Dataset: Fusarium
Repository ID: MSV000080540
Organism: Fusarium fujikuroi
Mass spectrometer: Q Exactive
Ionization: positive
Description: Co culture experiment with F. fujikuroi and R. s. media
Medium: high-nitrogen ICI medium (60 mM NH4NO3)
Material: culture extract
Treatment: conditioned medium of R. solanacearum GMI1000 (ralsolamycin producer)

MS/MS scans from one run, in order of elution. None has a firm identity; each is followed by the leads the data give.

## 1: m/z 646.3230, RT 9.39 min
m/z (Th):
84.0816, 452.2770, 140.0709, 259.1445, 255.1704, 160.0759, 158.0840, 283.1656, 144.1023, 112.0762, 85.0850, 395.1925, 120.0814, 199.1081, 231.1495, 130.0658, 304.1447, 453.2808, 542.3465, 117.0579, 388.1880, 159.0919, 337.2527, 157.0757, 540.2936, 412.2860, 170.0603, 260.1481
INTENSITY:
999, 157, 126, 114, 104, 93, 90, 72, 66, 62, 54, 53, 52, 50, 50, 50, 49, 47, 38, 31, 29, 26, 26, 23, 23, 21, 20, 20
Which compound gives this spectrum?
Likely formula C35H43N5O7 ([M+H]+, ion C35H44N5O7+). Likely class: Carboxylic acids and derivatives. (p = 0.85).
Peak assignments: 84.0816 = C5H10N+; 112.0762 = C6H10NO+; 120.0814 = C8H10N+; 130.0658 = C9H8N+; 140.0709 = C7H10NO2+; 144.1023 = C7H14NO2+; 160.0759 = C10H10NO+; 199.1081 = C9H15N2O3+; 231.1495 = C14H19N2O+; 255.1704 = C13H23N2O3+; 259.1445 = C15H19N2O2+; 283.1656 = C14H23N2O4+; 304.1447 = C19H18N3O+; 395.1925 = C18H27N4O6+; 452.2770 = C23H38N3O6+
Possible structures for C35H43N5O7 [M+H]+ (probability): 0.14 apicidin F, COn1cc(CC2N=C(O)C(CCCCCC(=O)O)N=C(O)C3CCCCN3C(=O)C(Cc3ccccc3)N=C2O)c2ccccc21; 0.86 something else

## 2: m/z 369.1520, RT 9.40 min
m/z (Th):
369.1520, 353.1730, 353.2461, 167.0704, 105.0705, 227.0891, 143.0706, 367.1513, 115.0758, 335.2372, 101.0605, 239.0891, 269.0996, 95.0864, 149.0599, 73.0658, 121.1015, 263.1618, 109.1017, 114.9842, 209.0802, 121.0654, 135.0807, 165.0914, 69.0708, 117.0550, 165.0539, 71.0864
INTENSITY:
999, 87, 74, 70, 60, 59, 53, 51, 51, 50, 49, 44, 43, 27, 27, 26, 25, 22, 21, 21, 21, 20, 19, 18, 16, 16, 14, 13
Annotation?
Ion formula probably C16H26NaO8+. (p = 0.63).
Peak assignments: 69.0708 = C5H9+; 71.0864 = C5H11+; 73.0658 = C4H9O+; 95.0864 = C7H11+; 101.0605 = C5H9O2+; 105.0705 = C8H9+; 109.1017 = C8H13+; 115.0758 = C6H11O2+; 117.0550 = C5H9O3+; 121.0654 = C8H9O+; 121.1015 = C9H13+; 135.0807 = C9H11O+; 149.0599 = C9H9O2+; 165.0914 = C10H13O2+; 167.0704 = C9H11O3+; 227.0891 = C9H16NaO5+; 239.0891 = C10H16NaO5+; 263.1618 = C14H24NaO3+; 269.0996 = C11H18NaO6+; 369.1520 = C16H26NaO8+ (precursor)

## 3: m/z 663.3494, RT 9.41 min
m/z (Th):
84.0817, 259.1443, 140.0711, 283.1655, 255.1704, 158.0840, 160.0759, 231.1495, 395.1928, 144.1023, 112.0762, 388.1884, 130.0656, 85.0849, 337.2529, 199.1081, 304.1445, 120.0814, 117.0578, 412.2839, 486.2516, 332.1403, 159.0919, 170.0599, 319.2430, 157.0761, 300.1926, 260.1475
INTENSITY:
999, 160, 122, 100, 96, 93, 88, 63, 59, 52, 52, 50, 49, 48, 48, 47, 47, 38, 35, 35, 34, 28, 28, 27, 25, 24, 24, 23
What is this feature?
Ion formula probably C35H47N6O7+. (p = 0.79).
Peak assignments: 84.0817 = C5H10N+; 112.0762 = C6H10NO+; 130.0656 = C9H8N+; 140.0711 = C7H10NO2+; 144.1023 = C7H14NO2+; 160.0759 = C10H10NO+; 199.1081 = C9H15N2O3+; 231.1495 = C14H19N2O+; 255.1704 = C13H23N2O3+; 259.1443 = C15H19N2O2+; 283.1655 = C14H23N2O4+; 337.2529 = C24H33O+; 388.1884 = C20H26N3O5+; 395.1928 = C18H27N4O6+
